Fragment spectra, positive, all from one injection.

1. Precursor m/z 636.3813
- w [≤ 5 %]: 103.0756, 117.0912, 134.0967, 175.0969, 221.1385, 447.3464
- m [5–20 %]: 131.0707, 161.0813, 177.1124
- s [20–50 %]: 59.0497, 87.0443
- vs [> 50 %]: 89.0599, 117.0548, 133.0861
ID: [M+NH4]+ of C27H54O15, probably COC(=O)COCCOCCOCCOCCOCCOCCOCCOCCOCCOCCOCCOCCO. Estimated probability 0.73. Eluted at 2.4 min.
Peak formulas, by exact mass: 59.0497 = C3H7O+; 87.0443 = C4H7O2+; 89.0599 = C4H9O2+ (piece *CCOCCO); 103.0756 = C5H11O2+; 117.0548 = C5H9O3+; 131.0707 = C6H11O3+; 133.0861 = C6H13O3+ (piece *CCOCCOCCO); 161.0813 = C7H13O4+; 177.1124 = C8H17O4+ (piece *CCOCCOCCOCCO)
Chance of each structure for C27H54O15 [M+NH4]+: COC(=O)COCCOCCOCCOCCOCCOCCOCCOCCOCCOCCOCCOCCO 0.73; O=C(O)CCOCCOCCOCCOCCOCCOCCOCCOCCOCCOCCOCCOCCO 0.06; not listed 0.21

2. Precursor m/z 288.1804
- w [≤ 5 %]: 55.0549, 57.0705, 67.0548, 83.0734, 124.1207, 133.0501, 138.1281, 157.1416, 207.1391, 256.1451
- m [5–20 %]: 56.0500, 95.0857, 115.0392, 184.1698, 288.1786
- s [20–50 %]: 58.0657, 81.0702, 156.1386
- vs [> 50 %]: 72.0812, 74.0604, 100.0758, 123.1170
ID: [M+H]+ of C14H25NO5, probably COC(=O)CCC(=O)OC1CC(C)(C)N(O)C(C)(C)C1. Estimated probability 0.73. Eluted at 2.4 min.
Peak formulas, by exact mass: 56.0500 = C3H6N+; 58.0657 = C3H8N+; 72.0812 = C4H10N+; 74.0604 = C3H8NO+; 81.0702 = C6H9+; 95.0857 = C7H11+ (loss of C7H15NO5); 100.0758 = C5H10NO+ (loss of C9H16O4); 115.0392 = C5H7O3+ (piece *C(=O)CCC(=O)OC); 123.1170 = C9H15+ (loss of C5H11NO5); 156.1386 = C9H18NO+ (piece *C1CC(C)(C)N(O)C(C)(C)C1); 184.1698 = C11H22NO+ (loss of C3H4O4); 288.1786 = C14H26NO5+ (precursor)
Chance of each structure for C14H25NO5 [M+H]+: COC(=O)CCC(=O)OC1CC(C)(C)N(O)C(C)(C)C1 0.73; not listed 0.27

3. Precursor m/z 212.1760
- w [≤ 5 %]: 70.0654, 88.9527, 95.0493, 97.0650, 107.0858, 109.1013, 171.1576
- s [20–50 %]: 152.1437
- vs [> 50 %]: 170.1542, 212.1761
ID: C11H22N3O+; most likely C11H21N3O as [M+H]+. No structure assigned. Estimated probability 0.81. Eluted at 2.4 min.
Peak formulas, by exact mass: 152.1437 = C10H18N+ (loss of CH4N2O); 170.1542 = C10H20NO+ (loss of CH2N2); 212.1761 = C11H22N3O+ (precursor)

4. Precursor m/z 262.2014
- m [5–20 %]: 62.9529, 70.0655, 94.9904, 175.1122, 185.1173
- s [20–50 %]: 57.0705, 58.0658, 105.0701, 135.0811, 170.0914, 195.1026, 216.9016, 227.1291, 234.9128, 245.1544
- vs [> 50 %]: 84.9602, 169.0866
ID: Ion formula probably C13H28NO4+. A better scan would help confirm this. Eluted at 2.4 min.

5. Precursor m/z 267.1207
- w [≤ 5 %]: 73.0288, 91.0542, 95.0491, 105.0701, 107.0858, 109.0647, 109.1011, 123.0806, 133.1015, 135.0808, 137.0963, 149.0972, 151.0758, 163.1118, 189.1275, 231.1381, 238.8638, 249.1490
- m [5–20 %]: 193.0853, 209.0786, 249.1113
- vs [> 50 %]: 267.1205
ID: Ion formula probably C12H20NaO5+. Estimated probability 0.84. Eluted at 2.5 min.
Peak formulas, by exact mass: 73.0288 = C3H5O2+ (loss of C9H15NaO3); 91.0542 = C7H7+ (loss of C5H13NaO5); 95.0491 = C6H7O+ (loss of C6H13NaO4); 105.0701 = C8H9+ (loss of C4H11NaO5); 107.0858 = C8H11+ (loss of C4H9NaO5); 109.0647 = C7H9O+ (loss of C5H11NaO4); 109.1011 = C8H13+ (loss of C4H7NaO5); 123.0806 = C8H11O+ (loss of C4H9NaO4); 133.1015 = C10H13+ (loss of C2H7NaO5); 135.0808 = C9H11O+ (loss of C3H9NaO4); 137.0963 = C9H13O+ (loss of C3H7NaO4); 149.0972 = C10H13O+ (loss of C2H7NaO4); 151.0758 = C9H11O2+ (loss of C3H9NaO3); 163.1118 = C11H15O+ (loss of CH5NaO4); 193.0853 = C11H13O3+ (loss of CH7NaO2); 209.0786 = C9H14NaO4+ (loss of C3H6O); 249.1113 = C12H18NaO4+ (loss of H2O); 267.1205 = C12H20NaO5+ (precursor)

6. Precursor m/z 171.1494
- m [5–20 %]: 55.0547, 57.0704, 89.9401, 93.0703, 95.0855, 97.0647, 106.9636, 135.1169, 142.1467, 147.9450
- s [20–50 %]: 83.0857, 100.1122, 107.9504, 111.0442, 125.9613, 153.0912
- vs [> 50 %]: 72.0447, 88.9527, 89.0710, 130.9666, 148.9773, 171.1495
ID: C9H19N2O+; most likely C9H18N2O as [M+H]+. No structure assigned. Some main peaks are unassigned, so the spectrum may be mixed. Eluted at 2.5 min.

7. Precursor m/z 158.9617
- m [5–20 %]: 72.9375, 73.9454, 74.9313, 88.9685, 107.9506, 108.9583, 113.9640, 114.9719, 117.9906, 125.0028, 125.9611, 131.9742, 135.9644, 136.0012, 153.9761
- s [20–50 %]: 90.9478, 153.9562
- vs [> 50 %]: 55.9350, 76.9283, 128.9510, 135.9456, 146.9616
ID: Likely inorganic or metal-containing ion. Estimated probability 0.80. Eluted at 2.5 min.

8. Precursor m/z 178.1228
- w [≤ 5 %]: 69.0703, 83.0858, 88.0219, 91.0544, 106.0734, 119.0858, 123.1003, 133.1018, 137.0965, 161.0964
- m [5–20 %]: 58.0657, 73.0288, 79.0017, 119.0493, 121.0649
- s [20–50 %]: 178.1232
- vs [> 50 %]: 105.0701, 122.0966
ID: [M+H]+ of C11H15NO, probably N-Phenethylpropionamide, CCC(=O)NCCc1ccccc1. Estimated probability 0.73. Eluted at 2.6 min.
Peak formulas, by exact mass: 58.0657 = C3H8N+ (loss of C8H8O); 69.0703 = C5H9+ (loss of C6H7NO); 91.0544 = C7H7+ benzyl/tropylium; 105.0701 = C8H9+ (piece *CCc1ccccc1); 119.0493 = C8H7O+ (loss of C3H9N); 121.0649 = C8H9O+ (loss of C3H7N); 122.0966 = C8H12N+ (piece *NCCc1ccccc1); 133.1018 = C10H13+ (loss of CH3NO); 178.1232 = C11H16NO+ (precursor)
Chance of each structure for C11H15NO [M+H]+: N-Phenethylpropionamide, CCC(=O)NCCc1ccccc1 0.73; not listed 0.27

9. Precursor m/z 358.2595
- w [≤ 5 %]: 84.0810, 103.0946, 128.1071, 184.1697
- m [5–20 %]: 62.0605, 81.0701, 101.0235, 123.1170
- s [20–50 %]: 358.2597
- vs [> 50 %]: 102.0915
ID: Ion formula probably C19H36NO5+. Estimated probability 0.61. Eluted at 2.6 min.
Peak formulas, by exact mass: 62.0605 = C2H8NO+; 81.0701 = C6H9+; 101.0235 = C4H5O3+; 102.0915 = C5H12NO+; 123.1170 = C9H15+; 128.1071 = C7H14NO+; 358.2597 = C19H36NO5+ (precursor)
Chance of each structure for C19H35NO5 [M+H]+: CCCCOC(=O)CCC(=O)OC1CC(C)(C)N(CCO)C(C)(C)C1 (in silico) 0.12; not listed 0.88

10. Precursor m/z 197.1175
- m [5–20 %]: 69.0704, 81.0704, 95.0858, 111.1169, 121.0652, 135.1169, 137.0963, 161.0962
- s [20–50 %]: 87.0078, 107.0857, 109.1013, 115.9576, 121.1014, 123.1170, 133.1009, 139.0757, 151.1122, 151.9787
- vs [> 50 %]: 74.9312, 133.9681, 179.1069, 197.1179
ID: C11H17O3+; most likely C11H16O3 as [M+H]+. No structure assigned. Estimated probability 0.85. Eluted at 2.6 min.
Peak formulas, by exact mass: 69.0704 = C5H9+ (loss of C6H8O3); 81.0704 = C6H9+ (loss of C5H8O3); 87.0078 = C3H3O3+ (loss of C8H14); 95.0858 = C7H11+ (loss of C4H6O3); 107.0857 = C8H11+ (loss of C3H6O3); 109.1013 = C8H13+ (loss of C3H4O3); 111.1169 = C8H15+ (loss of C3H2O3); 121.0652 = C8H9O+ (loss of C3H8O2); 121.1014 = C9H13+ (loss of C2H4O3); 123.1170 = C9H15+ (loss of C2H2O3); 133.1009 = C10H13+ (loss of CH2O2 + H2O); 135.1169 = C10H15+ (loss of CH2O3); 137.0963 = C9H13O+ (loss of C2H4O2); 139.0757 = C8H11O2+ (loss of C3H6O); 151.1122 = C10H15O+ (loss of CH2O2); 161.0962 = C11H13O+ (loss of 2 H2O); 179.1069 = C11H15O2+ (loss of H2O); 197.1179 = C11H17O3+ (precursor)
Chance of each structure for C11H16O3 [M+H]+: Loliolide, CC1(C)CC(O)CC2(C)OC(=O)C=C12 0.44; CC12CCC(C(C(=O)O)C1=O)C2(C)C 0.10; CC1(C)C2CCC1(C)C(C(=O)O)C2=O 0.03; not listed 0.43

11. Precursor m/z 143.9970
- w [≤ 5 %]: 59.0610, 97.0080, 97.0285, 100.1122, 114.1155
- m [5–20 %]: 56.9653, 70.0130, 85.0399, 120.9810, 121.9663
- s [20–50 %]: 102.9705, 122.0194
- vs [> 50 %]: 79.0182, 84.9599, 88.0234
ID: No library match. No formula scored well. Low-mass fragments fit 79.0182 C5H3O+. Eluted at 2.6 min.

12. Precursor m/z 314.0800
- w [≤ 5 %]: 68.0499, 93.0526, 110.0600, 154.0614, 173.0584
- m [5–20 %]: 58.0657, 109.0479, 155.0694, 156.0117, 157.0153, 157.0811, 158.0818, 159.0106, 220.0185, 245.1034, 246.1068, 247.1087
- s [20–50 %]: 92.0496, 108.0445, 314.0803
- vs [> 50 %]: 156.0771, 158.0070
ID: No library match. Ranked ion formulas (unconfirmed): C12H16N3O5S+ (82% of fragment height). Low-mass fragments fit 92.0496 C6H6N+, 58.0657 C3H8N+. Eluted at 2.6 min.

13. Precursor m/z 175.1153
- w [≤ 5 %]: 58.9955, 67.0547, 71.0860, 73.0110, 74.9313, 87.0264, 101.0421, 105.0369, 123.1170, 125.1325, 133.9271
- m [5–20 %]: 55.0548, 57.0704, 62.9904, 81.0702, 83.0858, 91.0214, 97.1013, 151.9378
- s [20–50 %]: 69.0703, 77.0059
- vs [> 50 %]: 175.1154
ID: C9H19OS+; most likely C9H18OS as [M+H]+. No structure assigned. Estimated probability 0.78. Eluted at 2.6 min.
Peak formulas, by exact mass: 55.0548 = C4H7+ (loss of C5H12OS); 57.0704 = C4H9+ (loss of C5H10OS); 58.9955 = C2H3S+ (loss of C7H16O); 62.9904 = CH3OS+ (loss of C8H16); 67.0547 = C5H7+ (loss of C4H12OS); 69.0703 = C5H9+ (loss of C4H10OS); 71.0860 = C5H11+ (loss of C4H8OS); 73.0110 = C3H5S+ (loss of C6H14O); 77.0059 = C2H5OS+ (loss of C7H14); 81.0702 = C6H9+ (loss of C3H10OS); 83.0858 = C6H11+ (loss of C3H8OS); 87.0264 = C4H7S+ (loss of C5H12O); 91.0214 = C3H7OS+ (loss of C6H12); 97.1013 = C7H13+ (loss of C2H6OS); 101.0421 = C5H9S+ (loss of C4H10O); 105.0369 = C4H9OS+ (loss of C5H10); 123.1170 = C9H15+ (loss of H4OS); 125.1325 = C9H17+ (loss of H2OS); 175.1154 = C9H19OS+ (precursor)

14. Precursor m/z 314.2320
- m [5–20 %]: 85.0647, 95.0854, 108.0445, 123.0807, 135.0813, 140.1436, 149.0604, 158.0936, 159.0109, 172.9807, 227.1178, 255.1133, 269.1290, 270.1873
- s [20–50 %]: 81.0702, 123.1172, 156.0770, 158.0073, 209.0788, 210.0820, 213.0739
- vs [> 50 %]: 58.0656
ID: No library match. No formula scored well. Low-mass fragments fit 140.1436 C9H18N+, 123.1172 C9H15+, 95.0854 C7H11+, 81.0702 C6H9+, 58.0656 C3H8N+. Eluted at 2.6 min.

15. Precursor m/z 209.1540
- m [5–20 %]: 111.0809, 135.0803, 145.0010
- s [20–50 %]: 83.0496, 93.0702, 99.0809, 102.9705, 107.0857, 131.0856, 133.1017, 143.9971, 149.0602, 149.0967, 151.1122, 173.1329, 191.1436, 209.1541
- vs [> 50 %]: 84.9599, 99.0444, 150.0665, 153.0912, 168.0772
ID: Ion formula C13H21O2+; adduct and structure open. Estimated probability 0.99. Eluted at 2.7 min.
Peak formulas, by exact mass: 83.0496 = C5H7O+ (loss of C8H14O); 93.0702 = C7H9+ (loss of C6H12O2); 99.0444 = C5H7O2+ (loss of C8H14); 99.0809 = C6H11O+ (loss of C7H10O); 107.0857 = C8H11+ (loss of C5H10O2); 111.0809 = C7H11O+ (loss of C6H10O); 131.0856 = C10H11+ (loss of C3H10O2); 133.1017 = C10H13+ (loss of C3H8O2); 135.0803 = C9H11O+ (loss of C4H10O); 149.0967 = C10H13O+ (loss of C3H8O); 151.1122 = C10H15O+ (loss of C3H6O); 153.0912 = C9H13O2+ (loss of C4H8); 173.1329 = C13H17+ (loss of 2 H2O); 191.1436 = C13H19O+ (loss of H2O); 209.1541 = C13H21O2+ (precursor)
Chance of each structure: CC(=O)C=CC12OC1(C)CCCC2(C)C as [M+H]+ 0.07; 9-Epiblumenol B, CC1=CC(=O)CC(C)(C)C1(O)CCC(C)O as [M+H-H2O]+ 0.04; not listed 0.89

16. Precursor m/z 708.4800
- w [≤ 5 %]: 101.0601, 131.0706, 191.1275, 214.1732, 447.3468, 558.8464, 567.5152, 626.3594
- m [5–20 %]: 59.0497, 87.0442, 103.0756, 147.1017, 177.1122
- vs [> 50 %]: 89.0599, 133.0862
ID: C32H70NO15+; most likely C32H66O15 as [M+NH4]+. No structure assigned. Estimated probability 0.85. Eluted at 2.7 min.
Peak formulas, by exact mass: 59.0497 = C3H7O+; 87.0442 = C4H7O2+; 89.0599 = C4H9O2+; 103.0756 = C5H11O2+; 133.0862 = C6H13O3+; 147.1017 = C7H15O3+; 177.1122 = C8H17O4+

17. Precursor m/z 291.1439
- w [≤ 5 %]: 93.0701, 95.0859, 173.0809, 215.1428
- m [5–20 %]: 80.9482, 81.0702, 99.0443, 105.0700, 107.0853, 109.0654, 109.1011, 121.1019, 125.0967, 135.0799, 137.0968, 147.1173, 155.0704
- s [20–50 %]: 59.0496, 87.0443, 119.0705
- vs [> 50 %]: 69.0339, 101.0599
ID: [M+H]+ of C13H22O7; best candidate, uncertain: COC(=O)CC(C)OC(=O)CC(C)OC(=O)CC(C)O. Estimated probability 0.51. Eluted at 2.7 min.
Peak formulas, by exact mass: 59.0496 = C3H7O+; 69.0339 = C4H5O+; 81.0702 = C6H9+; 87.0443 = C4H7O2+; 95.0859 = C7H11+ (loss of C6H12O7); 99.0443 = C5H7O2+ (loss of C8H16O5); 101.0599 = C5H9O2+ (loss of C8H14O5); 105.0700 = C8H9+ (loss of C5H14O7); 107.0853 = C8H11+ (loss of C5H12O7); 109.0654 = C7H9O+ (loss of C6H14O6); 109.1011 = C8H13+ (loss of C5H10O7); 119.0705 = C5H11O3+ (loss of C8H12O4); 121.1019 = C9H13+ (loss of C4H10O7); 125.0967 = C8H13O+ (loss of C5H10O6); 135.0799 = C9H11O+ (loss of C4H12O6); 137.0968 = C9H13O+ (loss of C4H10O6); 147.1173 = C11H15+ (loss of C2H8O7); 155.0704 = C8H11O3+ (loss of C5H12O4); 173.0809 = C8H13O4+ (loss of C5H10O3)
Chance of each structure for C13H22O7 [M+H]+: COC(=O)CC(C)OC(=O)CC(C)OC(=O)CC(C)O 0.51; 3-[3-(4-hydroxybutanoyloxy)pentanoyloxy]butanoic acid, CCC(CC(=O)OC(C)CC(=O)O)OC(=O)CCCO 0.04; not listed 0.45

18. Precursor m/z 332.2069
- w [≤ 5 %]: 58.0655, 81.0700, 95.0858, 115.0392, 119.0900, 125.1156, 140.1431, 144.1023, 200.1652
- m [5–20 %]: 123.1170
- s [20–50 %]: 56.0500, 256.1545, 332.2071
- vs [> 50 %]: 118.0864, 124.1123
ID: C16H30NO6+; most likely C16H29NO6 as [M+H]+. No structure assigned. Estimated probability 0.84. Eluted at 2.7 min.
Peak formulas, by exact mass: 56.0500 = C3H6N+; 81.0700 = C6H9+; 118.0864 = C5H12NO2+; 123.1170 = C9H15+; 124.1123 = C8H14N+; 144.1023 = C7H14NO2+ (loss of C9H16O4); 256.1545 = C13H22NO4+ (loss of C3H8O2); 332.2071 = C16H30NO6+ (precursor)

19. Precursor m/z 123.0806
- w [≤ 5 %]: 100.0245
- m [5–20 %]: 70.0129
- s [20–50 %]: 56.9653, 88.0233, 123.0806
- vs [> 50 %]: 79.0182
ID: C8H11O+; most likely C8H10O as [M+H]+. No structure assigned. Eluted at 2.7 min.

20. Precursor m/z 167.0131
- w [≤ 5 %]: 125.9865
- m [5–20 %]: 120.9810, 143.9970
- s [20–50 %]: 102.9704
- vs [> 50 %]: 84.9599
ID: Likely inorganic or metal-containing ion. Estimated probability 0.80. Eluted at 2.7 min.

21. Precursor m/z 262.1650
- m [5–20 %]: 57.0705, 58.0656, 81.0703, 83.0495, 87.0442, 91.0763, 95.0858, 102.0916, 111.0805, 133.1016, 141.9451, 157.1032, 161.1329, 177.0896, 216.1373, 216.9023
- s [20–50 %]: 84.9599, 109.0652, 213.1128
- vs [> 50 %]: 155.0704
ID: Ion formula C12H24NO5+; adduct and structure open. A better scan would help confirm this. Some main peaks are unassigned, so the spectrum may be mixed. Eluted at 2.8 min.

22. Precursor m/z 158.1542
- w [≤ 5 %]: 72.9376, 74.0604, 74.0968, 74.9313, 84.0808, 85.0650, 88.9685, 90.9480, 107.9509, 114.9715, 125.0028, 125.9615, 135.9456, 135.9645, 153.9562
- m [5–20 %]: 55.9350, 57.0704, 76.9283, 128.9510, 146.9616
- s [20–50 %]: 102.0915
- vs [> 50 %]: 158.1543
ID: C9H20NO+; most likely C9H19NO as [M+H]+. No structure assigned. Estimated probability 0.86. Eluted at 2.8 min.
Peak formulas, by exact mass: 57.0704 = C4H9+ (loss of C5H11NO); 74.0604 = C3H8NO+ (loss of C6H12); 74.0968 = C4H12N+ (loss of C5H8O); 85.0650 = C5H9O+ (loss of C4H11N); 102.0915 = C5H12NO+ (loss of C4H8); 158.1543 = C9H20NO+ (precursor)
Chance of each structure for C9H19NO [M+H]+: 3-methyl-N-(2-methylpropyl)butanamide, CC(C)CNC(=O)CC(C)C 0.06; N-(2-methylpropyl)pentanamide, CCCCC(=O)NCC(C)C 0.06; N,N-dibutylformamide, CCCCN(C=O)CCCC 0.05; not listed 0.83

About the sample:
Source given for the study: environmental samples
Instrument: Q Exactive
Preparation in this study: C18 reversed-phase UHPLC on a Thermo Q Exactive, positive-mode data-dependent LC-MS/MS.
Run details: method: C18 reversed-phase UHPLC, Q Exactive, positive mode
Dataset: EMP 500 Metabolomics
